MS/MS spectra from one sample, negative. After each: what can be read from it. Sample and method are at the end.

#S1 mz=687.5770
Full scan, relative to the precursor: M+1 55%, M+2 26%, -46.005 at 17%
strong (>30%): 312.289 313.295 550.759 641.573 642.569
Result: Best ion formula, uncertain: C40H79O8-. A better scan would help confirm this. Some main peaks are unassigned, so the spectrum may be mixed. Elutes at 608 s.

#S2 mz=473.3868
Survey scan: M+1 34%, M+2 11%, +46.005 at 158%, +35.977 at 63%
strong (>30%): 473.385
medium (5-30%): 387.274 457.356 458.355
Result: Best ion formula, uncertain: C27H53O6-. This ion alone may not settle the call. Elutes at 608 s.

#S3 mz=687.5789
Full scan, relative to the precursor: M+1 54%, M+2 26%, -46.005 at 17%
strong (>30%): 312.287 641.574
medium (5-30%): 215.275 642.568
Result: Best ion formula, uncertain: C40H79O8-. A better scan would help confirm this. Elutes at 609 s.
Fragment ions: 641.574: C39H77O6- (CH2O2 lost)

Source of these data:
Source: Asparagopsis taxiformis
Acquired on: Bruker timsTOF
This injection: material: gametophyte thalli; time: Fall; extract: crude extract; sampling year: 2022; fractiontype: Crude; site: Shikmona
Dataset: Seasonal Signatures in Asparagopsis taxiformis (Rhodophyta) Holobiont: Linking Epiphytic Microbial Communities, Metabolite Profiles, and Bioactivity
